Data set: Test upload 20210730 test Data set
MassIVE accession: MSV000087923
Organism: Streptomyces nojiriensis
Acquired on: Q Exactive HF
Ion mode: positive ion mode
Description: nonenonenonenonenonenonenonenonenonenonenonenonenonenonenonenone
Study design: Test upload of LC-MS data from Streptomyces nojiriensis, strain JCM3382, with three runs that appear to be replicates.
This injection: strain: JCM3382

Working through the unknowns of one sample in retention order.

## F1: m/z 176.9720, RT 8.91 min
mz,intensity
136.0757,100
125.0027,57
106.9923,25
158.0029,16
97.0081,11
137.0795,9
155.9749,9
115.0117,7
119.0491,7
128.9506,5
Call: Unknown.

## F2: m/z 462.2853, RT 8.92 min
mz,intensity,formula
142.1226,100,C8H16NO+
131.0856,35,C10H11+
118.0867,30,C5H12NO2+
72.0814,23,C4H10N+
130.0864,19,C6H12NO2+
416.2807,16,C25H38NO4+ loss of CH2O2
84.0813,14,C5H10N+
188.1283,13,C9H18NO3+
105.0704,12,C8H9+
398.2702,11,C25H36NO3+ loss of CH2O2 + H2O
Call: Best ion formula, uncertain: C26H40NO6+.

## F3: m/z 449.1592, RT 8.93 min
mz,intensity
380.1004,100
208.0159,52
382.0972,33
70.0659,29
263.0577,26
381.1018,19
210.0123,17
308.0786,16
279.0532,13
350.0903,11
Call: Ion C21H26ClN4O5+, likely [M+H]+ of C21H25ClN4O5; structure open.

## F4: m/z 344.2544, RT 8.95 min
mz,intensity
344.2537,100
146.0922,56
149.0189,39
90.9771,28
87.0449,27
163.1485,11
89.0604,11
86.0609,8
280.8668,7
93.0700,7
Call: Fragments with one fitting formula: 163.1485 C12H19+, 93.0700 C7H9+.

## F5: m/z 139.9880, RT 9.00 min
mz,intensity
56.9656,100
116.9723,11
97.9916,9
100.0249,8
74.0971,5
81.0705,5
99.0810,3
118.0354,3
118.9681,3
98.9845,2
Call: Reads as inorganic or metal-containing ion.

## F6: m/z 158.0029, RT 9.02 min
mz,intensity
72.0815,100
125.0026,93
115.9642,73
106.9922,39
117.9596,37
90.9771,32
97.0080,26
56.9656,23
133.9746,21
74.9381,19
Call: Not annotated.

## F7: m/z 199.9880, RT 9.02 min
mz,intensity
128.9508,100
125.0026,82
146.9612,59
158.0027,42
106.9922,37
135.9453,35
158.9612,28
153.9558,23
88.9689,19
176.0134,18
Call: Reads as iron adduct ion (FeC5H8N2O3+).

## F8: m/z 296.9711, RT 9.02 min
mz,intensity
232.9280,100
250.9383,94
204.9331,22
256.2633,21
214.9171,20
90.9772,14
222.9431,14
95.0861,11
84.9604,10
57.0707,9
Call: Fragments with one fitting formula: 95.0861 C7H11+.

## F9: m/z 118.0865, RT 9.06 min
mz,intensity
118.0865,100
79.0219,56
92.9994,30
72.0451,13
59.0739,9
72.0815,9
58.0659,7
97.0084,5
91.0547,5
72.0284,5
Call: Best ion formula, uncertain: C5H12NO2+. This spectrum alone may not be enough to confirm it.

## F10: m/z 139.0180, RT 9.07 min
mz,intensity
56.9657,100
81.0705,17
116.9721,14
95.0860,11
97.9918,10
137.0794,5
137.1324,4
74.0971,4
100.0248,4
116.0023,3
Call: No annotation.

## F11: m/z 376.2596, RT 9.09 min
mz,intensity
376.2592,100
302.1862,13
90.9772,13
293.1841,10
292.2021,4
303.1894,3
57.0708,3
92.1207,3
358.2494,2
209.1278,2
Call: Best ion formula, uncertain: C21H34N3O3+. This spectrum alone may not be enough to confirm it.

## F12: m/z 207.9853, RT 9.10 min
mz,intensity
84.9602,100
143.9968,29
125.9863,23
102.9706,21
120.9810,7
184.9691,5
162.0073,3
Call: Reads as inorganic or metal-containing ion.

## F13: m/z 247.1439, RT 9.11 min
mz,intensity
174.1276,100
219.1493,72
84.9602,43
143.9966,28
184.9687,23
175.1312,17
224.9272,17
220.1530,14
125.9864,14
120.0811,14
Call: Mass differences fit CO to 219.1493. Fragments with one fitting formula: 174.1276 C12H16N+, 120.0811 C8H10N+.

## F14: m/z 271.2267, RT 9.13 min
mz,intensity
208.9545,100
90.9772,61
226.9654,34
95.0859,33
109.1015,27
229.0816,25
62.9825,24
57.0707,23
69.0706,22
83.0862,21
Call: Best ion formula, uncertain: C16H31O3+. Some main peaks are unassigned, so the spectrum may be mixed.

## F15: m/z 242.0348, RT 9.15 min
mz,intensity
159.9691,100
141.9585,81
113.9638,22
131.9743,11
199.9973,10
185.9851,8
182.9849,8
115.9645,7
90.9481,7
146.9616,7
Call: Reads as inorganic or metal-containing ion.

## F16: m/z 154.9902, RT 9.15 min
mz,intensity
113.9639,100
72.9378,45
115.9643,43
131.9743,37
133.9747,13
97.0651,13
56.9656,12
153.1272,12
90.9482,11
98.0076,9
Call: Reads as inorganic or metal-containing ion.

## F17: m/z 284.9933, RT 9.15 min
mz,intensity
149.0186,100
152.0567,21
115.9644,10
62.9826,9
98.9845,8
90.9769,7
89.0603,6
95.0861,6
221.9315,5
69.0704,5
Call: Unknown.

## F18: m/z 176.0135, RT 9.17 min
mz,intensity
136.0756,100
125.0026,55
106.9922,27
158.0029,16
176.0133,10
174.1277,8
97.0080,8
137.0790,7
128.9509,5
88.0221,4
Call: Mass differences fit H2O to 158.0029.

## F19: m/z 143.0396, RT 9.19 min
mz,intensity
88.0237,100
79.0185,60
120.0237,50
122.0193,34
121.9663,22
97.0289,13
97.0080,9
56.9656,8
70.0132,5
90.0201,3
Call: Unassigned.

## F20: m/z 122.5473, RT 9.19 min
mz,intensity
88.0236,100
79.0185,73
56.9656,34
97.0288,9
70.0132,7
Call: No confident match or formula.

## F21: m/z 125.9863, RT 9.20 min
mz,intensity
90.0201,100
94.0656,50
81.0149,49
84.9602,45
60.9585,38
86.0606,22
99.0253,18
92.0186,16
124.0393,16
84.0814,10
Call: Unknown.

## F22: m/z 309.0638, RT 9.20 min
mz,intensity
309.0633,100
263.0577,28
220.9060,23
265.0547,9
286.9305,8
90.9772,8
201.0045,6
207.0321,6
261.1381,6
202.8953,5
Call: Best ion formula, uncertain: C14H14ClN2O4+.

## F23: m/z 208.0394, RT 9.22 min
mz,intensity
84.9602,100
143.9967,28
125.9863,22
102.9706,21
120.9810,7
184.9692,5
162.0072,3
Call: Reads as calcium adduct ion (CaC7H10N3O2+).

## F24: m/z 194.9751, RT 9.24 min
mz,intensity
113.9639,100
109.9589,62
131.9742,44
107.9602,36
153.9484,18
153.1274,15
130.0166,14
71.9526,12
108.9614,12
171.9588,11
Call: Reads as inorganic or metal-containing ion.

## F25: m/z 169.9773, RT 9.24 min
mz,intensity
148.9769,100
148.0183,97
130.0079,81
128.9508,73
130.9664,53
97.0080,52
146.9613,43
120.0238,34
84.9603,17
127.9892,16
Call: Reads as iron adduct ion (FeC4H6N2O2+).

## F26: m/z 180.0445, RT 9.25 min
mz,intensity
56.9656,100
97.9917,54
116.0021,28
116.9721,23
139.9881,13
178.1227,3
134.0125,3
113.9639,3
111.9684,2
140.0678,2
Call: Reads as calcium adduct ion (CaC6H10N3O+).

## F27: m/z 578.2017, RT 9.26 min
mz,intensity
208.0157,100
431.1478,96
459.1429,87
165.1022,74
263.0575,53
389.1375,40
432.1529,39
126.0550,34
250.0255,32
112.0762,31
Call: Fragments with one fitting formula: 165.1022 C9H13N2O+, 126.0550 C6H8NO2+, 112.0762 C6H10NO+.

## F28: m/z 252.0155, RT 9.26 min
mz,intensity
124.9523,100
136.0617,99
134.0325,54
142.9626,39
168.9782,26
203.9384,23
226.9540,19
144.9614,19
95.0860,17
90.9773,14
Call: Unknown.

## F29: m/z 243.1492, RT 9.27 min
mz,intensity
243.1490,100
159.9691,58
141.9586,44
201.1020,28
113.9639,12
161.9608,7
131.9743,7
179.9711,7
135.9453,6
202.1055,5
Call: Mass differences fit C3H6 to 201.1020.

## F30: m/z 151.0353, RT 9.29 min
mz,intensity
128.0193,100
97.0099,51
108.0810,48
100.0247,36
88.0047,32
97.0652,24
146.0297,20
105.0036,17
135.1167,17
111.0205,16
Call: Unassigned.

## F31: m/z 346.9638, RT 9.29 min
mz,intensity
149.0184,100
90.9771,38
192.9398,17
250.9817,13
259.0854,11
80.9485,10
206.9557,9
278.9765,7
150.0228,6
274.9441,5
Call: Reads as inorganic or metal-containing ion.

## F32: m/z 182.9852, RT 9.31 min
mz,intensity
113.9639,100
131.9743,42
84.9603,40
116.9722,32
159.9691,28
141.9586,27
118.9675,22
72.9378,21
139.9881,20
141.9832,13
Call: Reads as inorganic or metal-containing ion.

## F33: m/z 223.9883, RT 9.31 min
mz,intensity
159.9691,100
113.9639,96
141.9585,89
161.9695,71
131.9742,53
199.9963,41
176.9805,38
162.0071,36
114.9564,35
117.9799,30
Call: Reads as inorganic or metal-containing ion.

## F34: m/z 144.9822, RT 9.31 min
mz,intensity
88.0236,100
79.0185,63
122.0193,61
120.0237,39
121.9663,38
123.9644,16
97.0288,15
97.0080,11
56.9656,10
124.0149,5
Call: Unassigned.
